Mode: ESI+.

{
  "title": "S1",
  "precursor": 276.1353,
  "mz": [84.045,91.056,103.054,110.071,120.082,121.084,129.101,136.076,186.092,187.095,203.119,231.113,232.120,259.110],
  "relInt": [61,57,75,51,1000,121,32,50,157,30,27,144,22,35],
  "label": ["C4H6NO+","C7H7+","C8H7+","C5H8N3+","C8H10N+","","","C8H10NO+","C12H12NO+ loss of C2H6N2O2","","","C13H15N2O2+ loss of CH3NO","",""]
}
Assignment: Tentatively Cyclo(S-Phe-S-Gln), NC(=O)CCC1NC(=O)C(Cc2ccccc2)NC1=O or a related isomer (C14H17N3O3, [M+H]+). Confidence 0.65. RT = 2.1 min.
Structure candidates for C14H17N3O3 [M+H]+, most likely first: 0.65 Cyclo(S-Phe-S-Gln), NC(=O)CCC1NC(=O)C(Cc2ccccc2)NC1=O; 0.35 something else

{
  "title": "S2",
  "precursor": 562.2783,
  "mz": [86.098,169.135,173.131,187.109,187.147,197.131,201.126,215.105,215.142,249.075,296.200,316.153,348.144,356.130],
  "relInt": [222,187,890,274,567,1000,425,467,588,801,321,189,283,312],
  "label": ["C5H12N+","C9H17N2O+","C13H17+","C8H15N2O3+","C14H19+","","","","C15H19O+","","","C13H22N3O6+","C13H22N3O8+",""]
}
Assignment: C23H40N5O11+; most likely C23H39N5O11 as [M+H]+. No structure assigned. This scan alone may not settle the call. Confidence 0.91. RT = 2.5 min

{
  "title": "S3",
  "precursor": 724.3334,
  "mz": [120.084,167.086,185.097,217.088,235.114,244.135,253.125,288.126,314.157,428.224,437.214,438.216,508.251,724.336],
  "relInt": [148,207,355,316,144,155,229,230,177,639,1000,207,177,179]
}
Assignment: Candidate ion formulas, none certain: C39H50NO12+ 0.13. RT = 2.9 min

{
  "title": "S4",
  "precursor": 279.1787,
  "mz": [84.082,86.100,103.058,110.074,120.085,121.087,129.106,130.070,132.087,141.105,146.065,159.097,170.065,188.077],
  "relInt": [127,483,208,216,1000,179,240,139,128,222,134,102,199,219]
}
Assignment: Small ions: 84.082 C5H10N+. RT = 3.1 min

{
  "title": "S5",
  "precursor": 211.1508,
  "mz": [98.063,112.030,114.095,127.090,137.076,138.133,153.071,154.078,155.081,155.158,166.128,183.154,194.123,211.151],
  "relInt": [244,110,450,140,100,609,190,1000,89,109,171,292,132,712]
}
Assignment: Mass differences fit NH3 to 194.123, CH3NO to 166.128. RT = 3.1 min

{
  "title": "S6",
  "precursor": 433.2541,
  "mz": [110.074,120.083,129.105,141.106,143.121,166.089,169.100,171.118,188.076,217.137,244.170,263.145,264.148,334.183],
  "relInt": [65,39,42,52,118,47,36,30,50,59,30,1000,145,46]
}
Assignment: Best ion formula, uncertain: C20H37N2O8+. This ion alone may not settle the call. RT = 3.2 min

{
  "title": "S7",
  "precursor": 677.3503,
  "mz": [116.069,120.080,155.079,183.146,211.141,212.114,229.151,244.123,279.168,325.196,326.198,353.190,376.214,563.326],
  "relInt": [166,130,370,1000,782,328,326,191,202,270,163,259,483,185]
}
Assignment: Small ions: 116.069 C5H10NO2+. RT = 4.3 min

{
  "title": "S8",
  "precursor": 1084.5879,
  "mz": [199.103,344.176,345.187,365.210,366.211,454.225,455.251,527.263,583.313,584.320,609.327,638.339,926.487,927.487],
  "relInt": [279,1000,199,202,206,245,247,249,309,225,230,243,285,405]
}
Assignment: No annotation. RT = 4.9 min

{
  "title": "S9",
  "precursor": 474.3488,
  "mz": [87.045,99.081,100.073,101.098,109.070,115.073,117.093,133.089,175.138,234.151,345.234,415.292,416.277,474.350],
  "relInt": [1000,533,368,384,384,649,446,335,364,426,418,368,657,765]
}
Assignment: Small ions: 117.093 C6H13O2+, 101.098 C6H13O+, 87.045 C4H7O2+. RT = 7.3 min

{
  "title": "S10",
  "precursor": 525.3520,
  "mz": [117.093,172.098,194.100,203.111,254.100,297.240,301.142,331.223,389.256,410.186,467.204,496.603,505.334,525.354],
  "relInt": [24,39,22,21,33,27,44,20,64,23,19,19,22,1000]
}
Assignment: Small ions: 117.093 C6H13O2+. RT = 7.5 min

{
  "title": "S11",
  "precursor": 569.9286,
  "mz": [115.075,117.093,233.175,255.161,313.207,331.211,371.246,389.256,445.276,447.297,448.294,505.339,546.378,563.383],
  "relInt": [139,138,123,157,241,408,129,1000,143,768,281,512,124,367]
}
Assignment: Small ions: 117.093 C6H13O2+. RT = 8.1 min

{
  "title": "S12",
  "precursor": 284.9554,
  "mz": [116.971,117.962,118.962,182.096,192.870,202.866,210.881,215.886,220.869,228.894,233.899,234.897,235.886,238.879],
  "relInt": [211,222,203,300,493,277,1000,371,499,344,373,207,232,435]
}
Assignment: Mass differences fit C4H8 to 228.894. RT = 12.6 min

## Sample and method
Source given for the study: environmental samples
Mass spectrometer: maXis
Preparation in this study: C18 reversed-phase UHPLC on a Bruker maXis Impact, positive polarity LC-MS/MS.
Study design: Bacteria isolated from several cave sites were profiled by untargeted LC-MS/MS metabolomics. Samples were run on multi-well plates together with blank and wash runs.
Material: bacterial isolate
Setting: cave
Project: Cave Bacteria Metabolic Profiling
MassIVE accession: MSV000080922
